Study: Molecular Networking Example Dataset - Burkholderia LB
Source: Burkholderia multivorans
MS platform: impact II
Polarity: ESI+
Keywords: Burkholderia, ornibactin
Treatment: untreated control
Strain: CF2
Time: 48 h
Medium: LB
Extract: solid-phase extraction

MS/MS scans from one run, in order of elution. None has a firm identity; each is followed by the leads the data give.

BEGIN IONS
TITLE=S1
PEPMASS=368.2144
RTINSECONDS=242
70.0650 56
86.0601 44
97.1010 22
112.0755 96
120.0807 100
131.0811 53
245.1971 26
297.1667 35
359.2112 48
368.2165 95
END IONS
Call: Fragments with one fitting formula: 120.0807 C8H10N+, 97.1010 C7H13+, 86.0601 C4H8NO+, 70.0650 C4H8N+. Often a marker: 120.0807 (phenylalanine immonium), 70.0650 (proline immonium); isomers are possible.

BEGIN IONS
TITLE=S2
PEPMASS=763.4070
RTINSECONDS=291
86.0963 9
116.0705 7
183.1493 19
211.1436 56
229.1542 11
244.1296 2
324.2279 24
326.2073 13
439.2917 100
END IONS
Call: Fragments with one fitting formula: 116.0705 C5H10NO2+, 86.0963 C5H12N+.

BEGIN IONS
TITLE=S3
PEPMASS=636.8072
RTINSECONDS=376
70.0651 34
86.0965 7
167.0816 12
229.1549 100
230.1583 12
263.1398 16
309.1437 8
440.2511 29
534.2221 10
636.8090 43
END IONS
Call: Fragments with one fitting formula: 86.0965 C5H12N+, 70.0651 C4H8N+. Often a marker: 70.0651 (proline immonium); isomers are possible.

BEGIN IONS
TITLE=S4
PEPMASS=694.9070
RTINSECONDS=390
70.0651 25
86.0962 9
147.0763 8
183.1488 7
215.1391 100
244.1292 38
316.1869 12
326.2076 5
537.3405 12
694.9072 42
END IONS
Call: Fragments with one fitting formula: 86.0962 C5H12N+, 70.0651 C4H8N+. Often a marker: 70.0651 (proline immonium); isomers are possible.

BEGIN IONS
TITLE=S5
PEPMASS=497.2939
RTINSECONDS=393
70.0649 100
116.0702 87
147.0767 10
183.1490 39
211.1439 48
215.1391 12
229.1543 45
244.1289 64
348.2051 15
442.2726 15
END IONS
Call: Ion formula probably C24H41N4O7+.
Peak assignments: 70.0649: C4H8N+ | 116.0702: C5H10NO2+ | 147.0767: C5H11N2O3+ | 215.1391: C10H19N2O3+ | 229.1543: C11H21N2O3+ | 244.1289: C10H18N3O4+ | 348.2051: C22H26N3O+

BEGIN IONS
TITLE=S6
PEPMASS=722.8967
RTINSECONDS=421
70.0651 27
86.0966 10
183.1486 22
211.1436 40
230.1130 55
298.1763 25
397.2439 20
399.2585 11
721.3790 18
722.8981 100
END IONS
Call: Fragments with one fitting formula: 86.0966 C5H12N+, 70.0651 C4H8N+. Often a marker: 86.0966 (leucine or isoleucine immonium), 70.0651 (proline immonium); isomers are possible.

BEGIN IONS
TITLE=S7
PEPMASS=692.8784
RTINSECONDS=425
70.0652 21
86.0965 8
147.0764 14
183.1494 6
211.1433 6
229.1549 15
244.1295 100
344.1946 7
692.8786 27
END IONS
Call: Fragments with one fitting formula: 86.0965 C5H12N+, 70.0652 C4H8N+. Often a marker: 70.0652 (proline immonium); isomers are possible.

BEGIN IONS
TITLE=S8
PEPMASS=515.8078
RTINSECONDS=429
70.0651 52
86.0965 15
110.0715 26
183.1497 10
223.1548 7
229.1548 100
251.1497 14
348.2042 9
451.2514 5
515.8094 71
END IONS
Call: Fragments with one fitting formula: 86.0965 C5H12N+, 70.0651 C4H8N+. Often a marker: 86.0965 (leucine or isoleucine immonium), 70.0651 (proline immonium); isomers are possible.

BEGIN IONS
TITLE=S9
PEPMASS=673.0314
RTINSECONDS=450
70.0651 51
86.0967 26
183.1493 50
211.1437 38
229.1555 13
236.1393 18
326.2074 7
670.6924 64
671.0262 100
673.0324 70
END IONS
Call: Fragments with one fitting formula: 86.0967 C5H12N+, 70.0651 C4H8N+. Often a marker: 86.0967 (leucine or isoleucine immonium), 70.0651 (proline immonium); isomers are possible.

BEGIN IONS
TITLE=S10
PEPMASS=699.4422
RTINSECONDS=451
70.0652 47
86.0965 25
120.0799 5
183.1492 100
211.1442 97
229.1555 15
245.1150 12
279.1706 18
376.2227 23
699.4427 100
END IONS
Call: Ion C37H59N6O7+, likely [M+H]+ of C37H58N6O7; structure open.
Peak assignments: 70.0652: C4H8N+ | 86.0965: C5H12N+ | 120.0799: C8H10N+ | 229.1555: C11H21N2O3+ | 279.1706: C15H23N2O3+ | 699.4427: precursor

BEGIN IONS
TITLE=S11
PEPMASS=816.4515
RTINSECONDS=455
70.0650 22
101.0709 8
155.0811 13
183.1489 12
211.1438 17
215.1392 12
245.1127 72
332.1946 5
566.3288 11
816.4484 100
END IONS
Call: Fragments with one fitting formula: 101.0709 C4H9N2O+, 70.0650 C4H8N+. Often a marker: 70.0650 (proline immonium); isomers are possible.

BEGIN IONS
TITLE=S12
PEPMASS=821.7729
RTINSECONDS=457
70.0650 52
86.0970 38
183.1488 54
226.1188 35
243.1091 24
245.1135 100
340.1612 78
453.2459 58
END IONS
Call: Fragments with one fitting formula: 86.0970 C5H12N+, 70.0650 C4H8N+. Often a marker: 86.0970 (leucine or isoleucine immonium), 70.0650 (proline immonium); isomers are possible.
